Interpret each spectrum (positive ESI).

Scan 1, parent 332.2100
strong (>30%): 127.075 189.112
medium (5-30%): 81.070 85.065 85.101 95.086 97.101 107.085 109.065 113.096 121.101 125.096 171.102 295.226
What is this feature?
By mass alone: 107.085 C8H11+, 97.101 C7H13+, 95.086 C7H11+, 85.101 C6H13+, 81.070 C6H9+. tR 243 s.

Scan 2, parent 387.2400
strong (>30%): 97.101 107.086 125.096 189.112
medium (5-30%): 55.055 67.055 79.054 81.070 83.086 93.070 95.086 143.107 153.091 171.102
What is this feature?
Best ion formula, uncertain: C20H35O7+. tR 245 s.
Peak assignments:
- 189.112: C9H17O4+ (C11H18O3 lost)
- 171.102: C9H15O3+
- 153.091: C9H13O2+
- 143.107: C8H15O2+
- 107.086: C8H11+
- 97.101: C7H13+
- 95.086: C7H11+
- 93.070: C7H9+
- 83.086: C6H11+
- 81.070: C6H9+
- 79.054: C6H7+
- 67.055: C5H7+
- 55.055: C4H7+

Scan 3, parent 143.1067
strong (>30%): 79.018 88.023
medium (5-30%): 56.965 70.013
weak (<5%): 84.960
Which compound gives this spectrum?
Best ion formula, uncertain: C8H15O2+. This ion alone may not settle the call. Much of the strong signal is not assigned to this ion. tR 252 s.

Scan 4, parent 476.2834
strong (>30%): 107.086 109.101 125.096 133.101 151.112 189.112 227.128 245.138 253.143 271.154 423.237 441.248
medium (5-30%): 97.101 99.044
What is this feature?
C23H42NO9+; most likely C23H38O9 as [M+NH4]+. No structure assigned. This scan alone may not settle the call. tR 258 s.
Peak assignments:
- 441.248: C23H37O8+ (H2O + NH3 lost)
- 423.237: C23H35O7+ (2 H2O + NH3 lost)
- 271.154: C14H23O5+
- 253.143: C14H21O4+
- 245.138: C12H21O5+
- 227.128: C12H19O4+
- 189.112: C9H17O4+
- 151.112: C10H15O+
- 109.101: C8H13+
- 107.086: C8H11+
- 99.044: C5H7O2+
- 97.101: C7H13+

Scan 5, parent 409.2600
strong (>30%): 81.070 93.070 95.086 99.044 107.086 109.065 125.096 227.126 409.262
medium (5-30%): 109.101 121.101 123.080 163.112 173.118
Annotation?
Ranked ion formulas (unconfirmed): C23H37O6+ 0.59. The first would be C23H36O6 as [M+H]+. Under C23H37O6+: assigned ions: 227.126 C12H19O4+, 173.118 C9H17O3+, 163.112 C11H15O+, 109.101 C8H13+, 109.065 C7H9O+, 107.086 C8H11+, 99.044 C5H7O2+, 95.086 C7H11+, 93.070 C7H9+, 81.070 C6H9+. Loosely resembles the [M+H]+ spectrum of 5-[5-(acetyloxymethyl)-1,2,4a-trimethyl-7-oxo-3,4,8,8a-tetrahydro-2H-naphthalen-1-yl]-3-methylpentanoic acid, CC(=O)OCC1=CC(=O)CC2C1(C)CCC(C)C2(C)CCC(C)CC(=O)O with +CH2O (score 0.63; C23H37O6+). tR 259 s.

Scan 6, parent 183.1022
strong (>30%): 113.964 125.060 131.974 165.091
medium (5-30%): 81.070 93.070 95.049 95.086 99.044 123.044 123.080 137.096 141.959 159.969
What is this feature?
C10H15O3+; most likely C10H14O3 as [M+H]+. No structure assigned. tR 260 s.
Peak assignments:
- 165.091: C10H13O2+ (H2O lost)
- 137.096: C9H13O+ (CH2O2 lost)
- 125.060: C7H9O2+ (C3H6O lost)
- 123.044: C7H7O2+ (C3H8O lost)
- 99.044: C5H7O2+ (C5H8O lost)
- 95.086: C7H11+ (C3H4O3 lost)
- 95.049: C6H7O+ (C4H8O2 lost)
- 93.070: C7H9+ (C3H6O3 lost)
- 81.070: C6H9+ (C4H6O3 lost)

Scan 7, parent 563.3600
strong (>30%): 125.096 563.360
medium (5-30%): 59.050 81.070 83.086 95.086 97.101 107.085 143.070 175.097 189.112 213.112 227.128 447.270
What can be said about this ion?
By mass alone: 107.085 C8H11+, 97.101 C7H13+, 95.086 C7H11+, 83.086 C6H11+, 81.070 C6H9+, 59.050 C3H7O+. Ranked ion formulas (unconfirmed): C32H51O8+ 0.24. tR 262 s.

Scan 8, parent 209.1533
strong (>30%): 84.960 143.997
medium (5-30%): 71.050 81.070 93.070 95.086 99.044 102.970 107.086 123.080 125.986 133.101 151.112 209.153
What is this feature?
C13H21O2+; most likely C13H20O2 as [M+H]+. No structure assigned. Much of the strong signal is not assigned to this ion. tR 263 s.

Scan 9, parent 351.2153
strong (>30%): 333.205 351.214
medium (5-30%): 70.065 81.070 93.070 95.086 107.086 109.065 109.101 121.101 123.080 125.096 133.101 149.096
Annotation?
Precursor loses H2O to 333.205. By mass alone: 109.101 C8H13+, 109.065 C7H9O+, 107.086 C8H11+, 95.086 C7H11+, 93.070 C7H9+, 81.070 C6H9+, 70.065 C4H8N+. Often a marker: 70.065 (proline immonium); isomers are possible. tR 267 s.

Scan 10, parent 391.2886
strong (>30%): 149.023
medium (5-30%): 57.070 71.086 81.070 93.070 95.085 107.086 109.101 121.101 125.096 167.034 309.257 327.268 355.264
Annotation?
By mass alone: 109.101 C8H13+, 107.086 C8H11+, 95.085 C7H11+, 93.070 C7H9+, 81.070 C6H9+, 71.086 C5H11+, 57.070 C4H9+. Ranked ion formulas (unconfirmed): C21H43O4S+ 0.13. tR 273 s.

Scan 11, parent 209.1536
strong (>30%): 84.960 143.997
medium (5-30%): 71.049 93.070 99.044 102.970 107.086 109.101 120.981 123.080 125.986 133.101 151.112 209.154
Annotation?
C13H21O2+; most likely C13H20O2 as [M+H]+. No structure assigned. Much of the strong signal is not assigned to this ion. tR 274 s.

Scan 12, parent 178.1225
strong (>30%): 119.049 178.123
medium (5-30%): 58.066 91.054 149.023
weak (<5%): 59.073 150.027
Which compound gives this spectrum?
C11H16NO+; most likely C11H16NO as [M]+. No structure assigned. tR 280 s.
Peak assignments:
- 178.123: C11H16NO+ precursor
- 119.049: C8H7O+ (C3H9N lost)
- 91.054: C7H7+ (C4H9NO lost)
- 58.066: C3H8N+ (C8H8O lost)
Chance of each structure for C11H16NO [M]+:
- (2-formylphenyl)methyl-trimethylazanium, C[N+](C)(C)Cc1ccccc1C=O: 0.30
- (3-formylphenyl)methyl-trimethylazanium, C[N+](C)(C)Cc1cccc(C=O)c1: 0.25
- trimethyl(phenacyl)azanium, C[N+](C)(C)CC(=O)c1ccccc1: 0.09
- something else: 0.36

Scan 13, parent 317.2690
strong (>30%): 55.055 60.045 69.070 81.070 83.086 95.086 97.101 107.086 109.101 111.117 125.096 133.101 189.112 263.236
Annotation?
[M+H]+ of C18H36O4; probably 9,10-Dihydroxystearic acid, CCCCCCCCC(O)C(O)CCCCCCCC(=O)O or a near isomer. tR 281 s.
Peak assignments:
- 263.236: C18H31O+ (3 H2O lost)
- 189.112: C9H17O4+ (C9H20 lost)
- 111.117: C8H15+
- 109.101: C8H13+
- 107.086: C8H11+
- 97.101: C7H13+
- 95.086: C7H11+
- 83.086: C6H11+
- 81.070: C6H9+
- 69.070: C5H9+
- 55.055: C4H7+

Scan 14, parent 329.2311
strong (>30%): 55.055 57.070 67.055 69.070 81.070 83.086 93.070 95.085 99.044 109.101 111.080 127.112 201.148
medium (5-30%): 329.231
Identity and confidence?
Best ion formula, uncertain: C18H33O5+. tR 289 s.
Peak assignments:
- 329.231: C18H33O5+ precursor
- 201.148: C11H21O3+ (C7H12O2 lost)
- 127.112: C8H15O+
- 111.080: C7H11O+
- 109.101: C8H13+
- 99.044: C5H7O2+
- 95.085: C7H11+
- 93.070: C7H9+
- 83.086: C6H11+
- 81.070: C6H9+
- 69.070: C5H9+
- 67.055: C5H7+
- 57.070: C4H9+
- 55.055: C4H7+

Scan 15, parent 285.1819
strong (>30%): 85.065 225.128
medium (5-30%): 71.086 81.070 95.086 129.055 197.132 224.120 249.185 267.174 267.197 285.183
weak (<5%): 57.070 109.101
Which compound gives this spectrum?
Best ion formula, uncertain: C19H25O2+. tR 300 s.
Peak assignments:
- 285.183: C19H25O2+ precursor
- 267.174: C19H23O+ (H2O lost)
- 225.128: C16H17O+ (C3H8O lost)
- 197.132: C15H17+ (C4H8O2 lost)
- 109.101: C8H13+ (C11H12O2 lost)
- 95.086: C7H11+ (C12H14O2 lost)
- 85.065: C5H9O+
- 81.070: C6H9+
- 71.086: C5H11+
- 57.070: C4H9+

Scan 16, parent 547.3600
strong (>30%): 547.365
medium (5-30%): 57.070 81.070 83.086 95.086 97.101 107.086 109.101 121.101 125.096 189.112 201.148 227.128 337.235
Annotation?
Ranked ion formulas (unconfirmed): C32H51O7+ 0.59; C27H51N2O9+ 0.20; C30H52NaO7+ 0.14. Under C32H51O7+: assigned ions: 227.128 C12H19O4+, 201.148 C11H21O3+, 189.112 C9H17O4+, 109.101 C8H13+, 107.086 C8H11+, 97.101 C7H13+, 95.086 C7H11+, 83.086 C6H11+, 81.070 C6H9+, 57.070 C4H9+. tR 326 s.

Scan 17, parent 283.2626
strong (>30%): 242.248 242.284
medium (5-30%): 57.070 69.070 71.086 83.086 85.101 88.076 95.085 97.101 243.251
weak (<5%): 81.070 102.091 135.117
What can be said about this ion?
Best ion formula, uncertain: C18H35O2+. Much of the strong signal is not assigned to this ion. tR 331 s.

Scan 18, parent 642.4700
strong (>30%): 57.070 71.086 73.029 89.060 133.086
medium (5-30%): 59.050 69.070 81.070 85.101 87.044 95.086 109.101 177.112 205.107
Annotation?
By mass alone: 109.101 C8H13+, 95.086 C7H11+, 89.060 C4H9O2+, 87.044 C4H7O2+, 85.101 C6H13+, 81.070 C6H9+, 73.029 C3H5O2+, 71.086 C5H11+, 69.070 C5H9+, 59.050 C3H7O+, 57.070 C4H9+. Often a marker: 89.060 (polyethylene glycol unit); isomers are possible. tR 337 s.

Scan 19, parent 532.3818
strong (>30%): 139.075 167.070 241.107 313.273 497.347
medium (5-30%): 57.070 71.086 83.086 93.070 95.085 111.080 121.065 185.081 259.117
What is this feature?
Best ion formula, uncertain: C28H54NO8+. tR 340 s.
Peak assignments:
- 497.347: C28H49O7+ (H2O + NH3 lost)
- 313.273: C19H37O3+
- 259.117: C12H19O6+
- 241.107: C12H17O5+
- 185.081: C9H13O4+
- 167.070: C9H11O3+
- 139.075: C8H11O2+
- 121.065: C8H9O+
- 111.080: C7H11O+
- 95.085: C7H11+
- 93.070: C7H9+
- 83.086: C6H11+
- 71.086: C5H11+
- 57.070: C4H9+

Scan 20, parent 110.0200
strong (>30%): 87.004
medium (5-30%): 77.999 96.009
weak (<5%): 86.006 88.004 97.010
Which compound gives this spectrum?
Reads as magnesium adduct ion (MgC2H4N3O+). This scan alone may not settle the call. tR 340 s.

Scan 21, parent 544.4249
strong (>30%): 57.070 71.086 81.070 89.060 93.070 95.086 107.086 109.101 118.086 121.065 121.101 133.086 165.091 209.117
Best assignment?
By mass alone: 118.086 C5H12NO2+, 109.101 C8H13+, 107.086 C8H11+, 95.086 C7H11+, 93.070 C7H9+, 89.060 C4H9O2+, 81.070 C6H9+, 71.086 C5H11+, 57.070 C4H9+. Often a marker: 89.060 (polyethylene glycol unit); isomers are possible. tR 341 s.

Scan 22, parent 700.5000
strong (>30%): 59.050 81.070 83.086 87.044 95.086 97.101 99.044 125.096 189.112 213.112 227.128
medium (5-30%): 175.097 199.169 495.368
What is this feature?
Best ion formula, uncertain: C38H70NO10+. tR 351 s.
Peak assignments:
- 495.368: C29H51O6+
- 227.128: C12H19O4+
- 213.112: C11H17O4+
- 199.169: C12H23O2+
- 189.112: C9H17O4+
- 175.097: C8H15O4+
- 99.044: C5H7O2+
- 97.101: C7H13+
- 95.086: C7H11+
- 87.044: C4H7O2+
- 83.086: C6H11+
- 81.070: C6H9+
- 59.050: C3H7O+

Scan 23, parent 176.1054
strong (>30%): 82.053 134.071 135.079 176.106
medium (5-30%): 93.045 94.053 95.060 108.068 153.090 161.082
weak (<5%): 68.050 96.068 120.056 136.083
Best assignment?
Not annotated. tR 353 s.

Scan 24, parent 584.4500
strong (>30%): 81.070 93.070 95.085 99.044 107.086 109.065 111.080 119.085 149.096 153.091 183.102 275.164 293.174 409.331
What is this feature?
C33H62NO7+; most likely C33H58O7 as [M+NH4]+. No structure assigned. tR 356 s.
Peak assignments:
- 409.331: C25H45O4+ (C8H17NO3 lost)
- 293.174: C17H25O4+
- 275.164: C17H23O3+
- 183.102: C10H15O3+
- 153.091: C9H13O2+
- 149.096: C10H13O+
- 119.085: C9H11+
- 111.080: C7H11O+
- 109.065: C7H9O+
- 107.086: C8H11+
- 99.044: C5H7O2+
- 95.085: C7H11+
- 93.070: C7H9+
- 81.070: C6H9+

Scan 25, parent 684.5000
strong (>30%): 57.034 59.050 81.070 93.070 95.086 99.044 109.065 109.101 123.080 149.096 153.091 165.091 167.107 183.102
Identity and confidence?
By mass alone: 109.101 C8H13+, 95.086 C7H11+, 93.070 C7H9+, 81.070 C6H9+, 59.050 C3H7O+, 57.034 C3H5O+. Ranked ion formulas (unconfirmed): C45H66NO4+ 0.12; C38H70NO9+ 0.09. tR 357 s.

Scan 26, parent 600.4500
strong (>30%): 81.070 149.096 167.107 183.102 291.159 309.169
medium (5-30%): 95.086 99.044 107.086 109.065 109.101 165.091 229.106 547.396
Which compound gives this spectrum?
Best ion formula, uncertain: C33H62NO8+. This scan alone may not settle the call. tR 360 s.
Peak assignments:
- 309.169: C17H25O5+
- 291.159: C17H23O4+
- 229.106: C11H17O5+
- 183.102: C10H15O3+
- 167.107: C10H15O2+
- 165.091: C10H13O2+
- 149.096: C10H13O+
- 109.101: C8H13+
- 109.065: C7H9O+
- 107.086: C8H11+
- 99.044: C5H7O2+
- 95.086: C7H11+
- 81.070: C6H9+

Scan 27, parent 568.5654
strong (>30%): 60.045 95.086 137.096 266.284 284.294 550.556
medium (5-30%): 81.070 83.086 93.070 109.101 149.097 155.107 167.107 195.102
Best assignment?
A weak lead: Cer 36:0;O2, C36H73NO3, [M+H]+. tR 362 s.
Peak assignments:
- 550.556: C36H72NO2+ (H2O lost)
- 284.294: C18H38NO+
- 266.284: C18H36N+
- 167.107: C10H15O2+
- 155.107: C9H15O2+
- 149.097: C10H13O+
- 137.096: C9H13O+
- 109.101: C8H13+
- 95.086: C7H11+
- 93.070: C7H9+
- 83.086: C6H11+
- 81.070: C6H9+
- 60.045: C2H6NO+

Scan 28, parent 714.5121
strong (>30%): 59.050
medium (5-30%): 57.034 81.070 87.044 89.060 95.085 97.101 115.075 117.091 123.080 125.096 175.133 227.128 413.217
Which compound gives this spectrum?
Best ion formula, uncertain: C39H72NO10+. tR 364 s.
Peak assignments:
- 413.217: C21H33O8+
- 227.128: C12H19O4+
- 175.133: C9H19O3+
- 117.091: C6H13O2+
- 115.075: C6H11O2+
- 97.101: C7H13+
- 95.085: C7H11+
- 87.044: C4H7O2+
- 81.070: C6H9+
- 59.050: C3H7O+
- 57.034: C3H5O+

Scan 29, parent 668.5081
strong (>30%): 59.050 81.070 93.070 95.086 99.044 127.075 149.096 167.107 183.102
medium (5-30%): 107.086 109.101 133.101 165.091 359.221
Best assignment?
C38H70NO8+; most likely C38H66O8 as [M+NH4]+. No structure assigned. tR 365 s.
Peak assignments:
- 359.221: C22H31O4+
- 183.102: C10H15O3+
- 167.107: C10H15O2+
- 165.091: C10H13O2+
- 149.096: C10H13O+
- 127.075: C7H11O2+
- 109.101: C8H13+
- 107.086: C8H11+
- 99.044: C5H7O2+
- 95.086: C7H11+
- 93.070: C7H9+
- 81.070: C6H9+
- 59.050: C3H7O+

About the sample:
Source: Homo sapiens
Mass spectrometer: Q Exactive
Preparation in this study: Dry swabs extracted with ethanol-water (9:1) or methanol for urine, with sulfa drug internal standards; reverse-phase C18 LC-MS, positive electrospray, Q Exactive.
Sample metadata: material: anal region; method: C18 positive ESI, Q Exactive; extract: ethanol-water (9:1); clinical group: healthy
Study: Amerindians UrbanizationGradient
Repository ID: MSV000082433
